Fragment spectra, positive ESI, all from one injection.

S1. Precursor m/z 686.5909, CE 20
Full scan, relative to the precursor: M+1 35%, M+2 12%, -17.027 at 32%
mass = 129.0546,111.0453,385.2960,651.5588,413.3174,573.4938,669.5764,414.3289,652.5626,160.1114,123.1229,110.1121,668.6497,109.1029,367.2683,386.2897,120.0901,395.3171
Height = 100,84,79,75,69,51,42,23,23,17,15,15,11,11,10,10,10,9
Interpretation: Neutral losses: H2O + NH3 to 651.5588. Best ion formula, uncertain: C40H80NO7+. (p = 0.57). Retention time: 5.4 min.

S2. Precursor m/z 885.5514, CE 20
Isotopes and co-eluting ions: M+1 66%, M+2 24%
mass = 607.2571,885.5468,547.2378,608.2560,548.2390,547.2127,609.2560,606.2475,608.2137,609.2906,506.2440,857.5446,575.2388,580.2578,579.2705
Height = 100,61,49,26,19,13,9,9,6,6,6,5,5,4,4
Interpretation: Likely formula C55H72N4O6 ([M+H]+, ion C55H73N4O6+). Likely class: Tetrapyrroles and derivatives. (p = 0.87). Retention time: 5.3 min.
Candidates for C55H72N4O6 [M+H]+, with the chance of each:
C=CC1=C(C)C2=NC1=CC1=NC(=C(CC)C1=CO)C=c1[nH]c3c(c1C)C(=O)C(C(=O)OC)C=3C1=NC(=C2)C(C)C1CCC(=O)OCC=C(C)CCCC(C)CCCC(C)CCCC(C)C (30%)
C=CC1=C(C)C2=NC1=CC1=NC(=CC3=NC4=C(C5=NC(=C2)C(C)C5CCC(=O)OCC=C(C)CCCC(C)CCCC(C)CCCC(C)C)C(O)(C(=O)OC)C(=O)C4=C3C)C(CC)=C1C (7%)
C=CC1=C2C=C3N=C(C=c4[nH]c5c(c4C)C(=O)C(C(=O)OC)C=5C4=NC(=CC(=N2)C1=CO)C(C)C4CCC(=O)OCC=C(C)CCCC(C)CCCC(C)CCCC(C)C)C(CC)=C3C (4%)
none of these (59%)

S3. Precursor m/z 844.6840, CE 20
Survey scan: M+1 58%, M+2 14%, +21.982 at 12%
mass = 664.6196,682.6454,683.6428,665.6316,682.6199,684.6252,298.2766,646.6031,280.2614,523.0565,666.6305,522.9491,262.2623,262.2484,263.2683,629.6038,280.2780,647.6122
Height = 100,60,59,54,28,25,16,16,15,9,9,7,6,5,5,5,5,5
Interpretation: Probably HexCer 42:1;O4, C48H93NO10, as [M+H]+. (p = 0.74). Retention time: 5.3 min.

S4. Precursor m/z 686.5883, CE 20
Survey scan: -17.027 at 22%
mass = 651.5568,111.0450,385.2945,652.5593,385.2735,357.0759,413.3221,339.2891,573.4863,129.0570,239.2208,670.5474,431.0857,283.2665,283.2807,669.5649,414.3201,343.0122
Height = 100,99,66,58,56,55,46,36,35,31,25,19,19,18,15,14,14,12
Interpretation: Neutral losses: NH3 to 669.5649, H2O + NH3 to 651.5568. Best ion formula, uncertain: C40H80NO7+. (p = 0.53). Retention time: 5.4 min.

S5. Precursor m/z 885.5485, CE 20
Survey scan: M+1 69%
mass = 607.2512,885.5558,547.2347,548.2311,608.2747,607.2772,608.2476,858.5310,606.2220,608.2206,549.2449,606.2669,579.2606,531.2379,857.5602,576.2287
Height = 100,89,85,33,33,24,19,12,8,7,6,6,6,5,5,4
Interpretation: Best ion formula, uncertain: C55H73N4O6+. Likely class: Tetrapyrroles and derivatives. (p = 0.51). Retention time: 5.3 min.
Candidates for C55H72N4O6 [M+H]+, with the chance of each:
Pheophytin-b, C=Cc1c(C)c2cc3nc(c4c5[nH]c(cc6nc(cc1[nH]2)C(C=O)=C6CC)c(C)c5C(=O)C4C(=O)OC)C(CCC(=O)OCC=C(C)CCCC(C)CCCC(C)CCCC(C)C)C3C (30%)
none of these (70%)

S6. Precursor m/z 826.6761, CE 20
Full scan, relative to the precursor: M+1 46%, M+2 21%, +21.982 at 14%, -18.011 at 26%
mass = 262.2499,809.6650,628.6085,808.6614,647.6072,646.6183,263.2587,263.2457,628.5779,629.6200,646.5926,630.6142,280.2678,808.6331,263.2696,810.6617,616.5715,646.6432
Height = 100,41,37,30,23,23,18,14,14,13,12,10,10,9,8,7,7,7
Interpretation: Neutral losses: C6H12O6 to 646.6183. The ion is C48H92NO9+. A better scan would help confirm this. Retention time: 5.4 min.

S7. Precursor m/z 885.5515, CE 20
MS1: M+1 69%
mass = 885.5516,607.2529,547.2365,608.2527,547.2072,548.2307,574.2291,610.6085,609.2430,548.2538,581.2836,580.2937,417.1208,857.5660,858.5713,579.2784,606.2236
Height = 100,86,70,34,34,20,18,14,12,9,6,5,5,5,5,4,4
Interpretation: Likely formula C55H72N4O6 ([M+H]+, ion C55H73N4O6+). Likely class: Tetrapyrroles and derivatives. A better scan would help confirm this. (p = 0.84). Retention time: 5.3 min.
Candidates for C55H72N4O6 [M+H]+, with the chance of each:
C=CC1=C(C)C2=NC1=CC1=NC(=C(CC)C1=CO)C=c1[nH]c3c(c1C)C(=O)C(C(=O)OC)C=3C1=NC(=C2)C(C)C1CCC(=O)OCC=C(C)CCCC(C)CCCC(C)CCCC(C)C (30%)
C=CC1=C(C)C2=NC1=CC1=NC(=CC3=NC4=C(C5=NC(=C2)C(C)C5CCC(=O)OCC=C(C)CCCC(C)CCCC(C)CCCC(C)C)C(O)(C(=O)OC)C(=O)C4=C3C)C(CC)=C1C (6%)
C=CC1=C2C=C3N=C(C=c4[nH]c5c(c4C)C(=O)C(C(=O)OC)C=5C4=NC(=CC(=N2)C1=CO)C(C)C4CCC(=O)OCC=C(C)CCCC(C)CCCC(C)CCCC(C)C)C(CC)=C3C (3%)
none of these (61%)

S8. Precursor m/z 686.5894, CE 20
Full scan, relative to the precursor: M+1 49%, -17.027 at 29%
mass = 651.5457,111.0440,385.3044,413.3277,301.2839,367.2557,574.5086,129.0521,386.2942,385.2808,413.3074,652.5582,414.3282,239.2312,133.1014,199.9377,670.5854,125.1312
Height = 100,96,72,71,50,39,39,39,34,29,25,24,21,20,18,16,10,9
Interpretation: Best ion formula, uncertain: C40H80NO7+. Retention time: 5.5 min.

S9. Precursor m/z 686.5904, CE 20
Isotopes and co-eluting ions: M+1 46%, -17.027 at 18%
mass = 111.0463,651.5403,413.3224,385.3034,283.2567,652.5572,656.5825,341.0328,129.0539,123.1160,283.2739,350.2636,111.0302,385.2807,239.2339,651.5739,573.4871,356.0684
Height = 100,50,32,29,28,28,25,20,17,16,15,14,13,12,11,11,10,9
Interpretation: Neutral losses: CH2O to 656.5825. No confident formula. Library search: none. Retention time: 5.4 min.

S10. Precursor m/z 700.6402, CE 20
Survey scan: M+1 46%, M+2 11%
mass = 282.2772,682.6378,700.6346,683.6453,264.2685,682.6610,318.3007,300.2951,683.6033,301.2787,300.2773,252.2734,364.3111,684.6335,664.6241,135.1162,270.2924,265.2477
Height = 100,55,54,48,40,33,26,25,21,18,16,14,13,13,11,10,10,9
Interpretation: Neutral losses: 2 H2O to 664.6241. By mass alone: 135.1162 C10H15+. Ranked ion formulas (unconfirmed): C42H86NO6+ (score 0.65, explains 63%). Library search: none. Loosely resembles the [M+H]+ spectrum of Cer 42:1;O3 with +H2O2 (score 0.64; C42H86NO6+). Retention time: 5.5 min.

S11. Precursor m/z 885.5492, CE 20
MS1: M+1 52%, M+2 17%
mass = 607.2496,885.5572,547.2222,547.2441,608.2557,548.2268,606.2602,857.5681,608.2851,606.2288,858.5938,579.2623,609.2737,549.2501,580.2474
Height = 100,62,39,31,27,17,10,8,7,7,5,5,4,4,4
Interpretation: Likely formula C55H72N4O6 ([M+H]+, ion C55H73N4O6+). Retention time: 5.3 min.

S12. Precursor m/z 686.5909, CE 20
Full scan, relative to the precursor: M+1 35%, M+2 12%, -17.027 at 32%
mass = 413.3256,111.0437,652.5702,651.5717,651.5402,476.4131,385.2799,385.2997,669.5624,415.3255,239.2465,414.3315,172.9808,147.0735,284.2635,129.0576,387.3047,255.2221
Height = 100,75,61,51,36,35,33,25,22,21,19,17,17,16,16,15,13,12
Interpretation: Best ion formula, uncertain: C40H80NO7+. Retention time: 5.4 min.

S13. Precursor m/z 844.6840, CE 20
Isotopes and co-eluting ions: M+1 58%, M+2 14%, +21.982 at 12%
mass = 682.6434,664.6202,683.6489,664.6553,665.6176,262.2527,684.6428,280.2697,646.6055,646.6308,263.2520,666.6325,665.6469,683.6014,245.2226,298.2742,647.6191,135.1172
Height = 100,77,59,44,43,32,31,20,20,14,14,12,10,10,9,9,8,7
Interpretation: Neutral losses: C6H12O6 to 664.6202. Probably HexCer 42:1;O4, C48H93NO10, as [M+H]+. (p = 0.74). Retention time: 5.3 min.

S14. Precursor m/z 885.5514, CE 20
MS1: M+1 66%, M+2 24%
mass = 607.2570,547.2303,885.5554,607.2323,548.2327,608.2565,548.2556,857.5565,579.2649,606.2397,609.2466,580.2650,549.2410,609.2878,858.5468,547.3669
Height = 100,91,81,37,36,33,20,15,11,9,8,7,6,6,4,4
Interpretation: Neutral losses: CO to 857.5565. Likely formula C55H72N4O6 ([M+H]+, ion C55H73N4O6+). Likely class: Tetrapyrroles and derivatives. (p = 0.86). Retention time: 5.3 min.
Candidates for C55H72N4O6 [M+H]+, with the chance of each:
C=CC1=C(C)C2=NC1=CC1=NC(=C(CC)C1=CO)C=c1[nH]c3c(c1C)C(=O)C(C(=O)OC)C=3C1=NC(=C2)C(C)C1CCC(=O)OCC=C(C)CCCC(C)CCCC(C)CCCC(C)C (30%)
C=CC1=C(C)C2=NC1=CC1=NC(=CC3=NC4=C(C5=NC(=C2)C(C)C5CCC(=O)OCC=C(C)CCCC(C)CCCC(C)CCCC(C)C)C(O)(C(=O)OC)C(=O)C4=C3C)C(CC)=C1C (7%)
C=CC1=C2C=C3N=C(C=c4[nH]c5c(c4C)C(=O)C(C(=O)OC)C=5C4=NC(=CC(=N2)C1=CO)C(C)C4CCC(=O)OCC=C(C)CCCC(C)CCCC(C)CCCC(C)C)C(CC)=C3C (4%)
none of these (59%)

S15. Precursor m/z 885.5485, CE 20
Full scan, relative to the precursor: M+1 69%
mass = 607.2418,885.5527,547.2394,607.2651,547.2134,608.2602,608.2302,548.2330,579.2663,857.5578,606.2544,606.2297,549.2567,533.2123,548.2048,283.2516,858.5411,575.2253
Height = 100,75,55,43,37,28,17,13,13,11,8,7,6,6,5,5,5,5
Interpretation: Neutral losses: CO to 857.5578. Likely formula C55H72N4O6 ([M+H]+, ion C55H73N4O6+). Likely class: Tetrapyrroles and derivatives. A better scan would help confirm this. (p = 0.84). Retention time: 5.3 min.
Candidates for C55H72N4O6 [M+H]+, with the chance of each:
C=CC1=C(C)C2=NC1=CC1=NC(=C(CC)C1=CO)C=c1[nH]c3c(c1C)C(=O)C(C(=O)OC)C=3C1=NC(=C2)C(C)C1CCC(=O)OCC=C(C)CCCC(C)CCCC(C)CCCC(C)C (30%)
C=CC1=C(C)C2=NC1=CC1=NC(=CC3=NC4=C(C5=NC(=C2)C(C)C5CCC(=O)OCC=C(C)CCCC(C)CCCC(C)CCCC(C)C)C(O)(C(=O)OC)C(=O)C4=C3C)C(CC)=C1C (6%)
C=CC1=C2C=C3N=C(C=c4[nH]c5c(c4C)C(=O)C(C(=O)OC)C=5C4=NC(=CC(=N2)C1=CO)C(C)C4CCC(=O)OCC=C(C)CCCC(C)CCCC(C)CCCC(C)C)C(CC)=C3C (3%)
none of these (61%)

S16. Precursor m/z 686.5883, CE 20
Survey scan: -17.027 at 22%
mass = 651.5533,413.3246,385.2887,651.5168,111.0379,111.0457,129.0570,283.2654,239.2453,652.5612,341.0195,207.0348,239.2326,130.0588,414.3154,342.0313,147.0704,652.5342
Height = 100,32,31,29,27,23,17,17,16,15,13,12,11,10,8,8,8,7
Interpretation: Neutral losses: H2O + NH3 to 651.5533. No confident formula. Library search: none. Retention time: 5.4 min.

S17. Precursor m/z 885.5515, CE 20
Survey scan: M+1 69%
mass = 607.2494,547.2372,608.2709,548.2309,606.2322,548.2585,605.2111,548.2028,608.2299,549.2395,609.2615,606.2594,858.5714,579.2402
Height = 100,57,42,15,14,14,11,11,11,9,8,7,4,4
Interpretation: Best ion formula, uncertain: C55H73N4O6+. A better scan would help confirm this. Retention time: 5.4 min.

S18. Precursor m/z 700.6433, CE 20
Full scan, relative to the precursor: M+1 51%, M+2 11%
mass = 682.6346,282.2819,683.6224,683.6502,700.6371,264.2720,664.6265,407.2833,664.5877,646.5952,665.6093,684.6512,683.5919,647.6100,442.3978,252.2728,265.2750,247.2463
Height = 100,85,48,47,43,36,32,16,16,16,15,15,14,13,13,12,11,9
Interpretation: Neutral losses: NH3 to 683.6224, H2O to 682.6346, H2O + NH3 to 665.6093, 2 H2O to 664.6265. Best ion formula, uncertain: C42H86NO6+. Retention time: 5.5 min.

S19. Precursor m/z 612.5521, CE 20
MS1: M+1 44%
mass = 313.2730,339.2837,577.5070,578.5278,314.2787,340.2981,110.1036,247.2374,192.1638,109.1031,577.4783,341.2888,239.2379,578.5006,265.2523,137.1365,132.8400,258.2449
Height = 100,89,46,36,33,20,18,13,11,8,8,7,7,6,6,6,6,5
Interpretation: The ion is C37H74NO5+. A better scan would help confirm this. Retention time: 5.4 min.

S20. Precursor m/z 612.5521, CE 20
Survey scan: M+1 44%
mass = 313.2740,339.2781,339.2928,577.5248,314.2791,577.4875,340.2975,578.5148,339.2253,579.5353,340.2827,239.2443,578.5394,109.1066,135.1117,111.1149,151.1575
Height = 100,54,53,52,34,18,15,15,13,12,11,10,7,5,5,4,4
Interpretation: The ion is C37H74NO5+. A better scan would help confirm this. Retention time: 5.4 min.

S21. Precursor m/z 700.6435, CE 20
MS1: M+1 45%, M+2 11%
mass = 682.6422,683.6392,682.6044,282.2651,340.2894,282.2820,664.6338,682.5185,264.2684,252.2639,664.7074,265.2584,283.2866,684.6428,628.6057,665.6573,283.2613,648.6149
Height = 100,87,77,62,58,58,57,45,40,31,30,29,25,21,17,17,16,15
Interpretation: Best ion formula, uncertain: C42H86NO6+. Some main peaks are unassigned, so the spectrum may be mixed. Retention time: 5.4 min.

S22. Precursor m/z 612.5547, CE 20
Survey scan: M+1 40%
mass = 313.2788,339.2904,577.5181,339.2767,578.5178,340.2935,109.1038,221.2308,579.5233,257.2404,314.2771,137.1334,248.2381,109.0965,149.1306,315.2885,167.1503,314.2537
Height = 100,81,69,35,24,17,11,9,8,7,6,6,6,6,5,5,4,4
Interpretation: Neutral losses: H2O + NH3 to 577.5181. The ion is C37H74NO5+. Likely class: Glycerolipids. A better scan would help confirm this. (p = 0.98). Retention time: 5.4 min.

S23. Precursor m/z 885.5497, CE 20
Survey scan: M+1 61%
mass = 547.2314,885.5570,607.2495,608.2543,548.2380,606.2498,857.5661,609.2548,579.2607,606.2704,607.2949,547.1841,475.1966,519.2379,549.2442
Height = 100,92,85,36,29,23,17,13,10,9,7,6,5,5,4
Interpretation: Likely formula C55H72N4O6 ([M+H]+, ion C55H73N4O6+). Likely class: Tetrapyrroles and derivatives. (p = 0.88). Retention time: 5.3 min.
Candidates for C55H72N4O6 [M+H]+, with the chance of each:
C=CC1=C(C)C2=NC1=CC1=NC(=C(CC)C1=CO)C=c1[nH]c3c(c1C)C(=O)C(C(=O)OC)C=3C1=NC(=C2)C(C)C1CCC(=O)OCC=C(C)CCCC(C)CCCC(C)CCCC(C)C (30%)
C=CC1=C(C)C2=NC1=CC1=NC(=CC3=NC4=C(C5=NC(=C2)C(C)C5CCC(=O)OCC=C(C)CCCC(C)CCCC(C)CCCC(C)C)C(O)(C(=O)OC)C(=O)C4=C3C)C(CC)=C1C (7%)
C=CC1=C2C=C3N=C(C=c4[nH]c5c(c4C)C(=O)C(C(=O)OC)C=5C4=NC(=CC(=N2)C1=CO)C(C)C4CCC(=O)OCC=C(C)CCCC(C)CCCC(C)CCCC(C)C)C(CC)=C3C (4%)
none of these (59%)

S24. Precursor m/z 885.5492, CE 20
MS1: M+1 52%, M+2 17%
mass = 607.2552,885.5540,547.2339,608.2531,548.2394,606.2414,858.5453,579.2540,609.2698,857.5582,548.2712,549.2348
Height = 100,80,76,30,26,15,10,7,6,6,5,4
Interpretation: Likely formula C55H72N4O6 ([M+H]+, ion C55H73N4O6+). Likely class: Tetrapyrroles and derivatives. (p = 0.89). Retention time: 5.3 min.
Candidates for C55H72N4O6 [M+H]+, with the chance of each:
C=CC1=C(C)C2=NC1=CC1=NC(=C(CC)C1=CO)C=c1[nH]c3c(c1C)C(=O)C(C(=O)OC)C=3C1=NC(=C2)C(C)C1CCC(=O)OCC=C(C)CCCC(C)CCCC(C)CCCC(C)C (30%)
C=CC1=C(C)C2=NC1=CC1=NC(=CC3=NC4=C(C5=NC(=C2)C(C)C5CCC(=O)OCC=C(C)CCCC(C)CCCC(C)CCCC(C)C)C(O)(C(=O)OC)C(=O)C4=C3C)C(CC)=C1C (7%)
C=CC1=C2C=C3N=C(C=c4[nH]c5c(c4C)C(=O)C(C(=O)OC)C=5C4=NC(=CC(=N2)C1=CO)C(C)C4CCC(=O)OCC=C(C)CCCC(C)CCCC(C)CCCC(C)C)C(CC)=C3C (4%)
none of these (59%)

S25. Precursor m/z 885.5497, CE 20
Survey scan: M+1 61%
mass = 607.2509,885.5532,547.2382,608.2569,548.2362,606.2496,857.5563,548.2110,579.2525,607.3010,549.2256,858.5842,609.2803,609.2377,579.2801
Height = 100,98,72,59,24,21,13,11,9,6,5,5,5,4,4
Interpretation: Neutral losses: CO to 857.5563. Likely formula C55H72N4O6 ([M+H]+, ion C55H73N4O6+). Likely class: Tetrapyrroles and derivatives. (p = 0.87). Retention time: 5.3 min.
Candidates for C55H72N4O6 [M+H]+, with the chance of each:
C=CC1=C(C)C2=NC1=CC1=NC(=C(CC)C1=CO)C=c1[nH]c3c(c1C)C(=O)C(C(=O)OC)C=3C1=NC(=C2)C(C)C1CCC(=O)OCC=C(C)CCCC(C)CCCC(C)CCCC(C)C (30%)
C=CC1=C(C)C2=NC1=CC1=NC(=CC3=NC4=C(C5=NC(=C2)C(C)C5CCC(=O)OCC=C(C)CCCC(C)CCCC(C)CCCC(C)C)C(O)(C(=O)OC)C(=O)C4=C3C)C(CC)=C1C (7%)
C=CC1=C2C=C3N=C(C=c4[nH]c5c(c4C)C(=O)C(C(=O)OC)C=5C4=NC(=CC(=N2)C1=CO)C(C)C4CCC(=O)OCC=C(C)CCCC(C)CCCC(C)CCCC(C)C)C(CC)=C3C (4%)
none of these (59%)

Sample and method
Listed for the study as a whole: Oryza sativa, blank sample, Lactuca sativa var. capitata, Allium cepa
Acquired on: Waters Xevo G2 Q-Tof
This injection: tissue: pericarp; organism: Ananas comosus
Project: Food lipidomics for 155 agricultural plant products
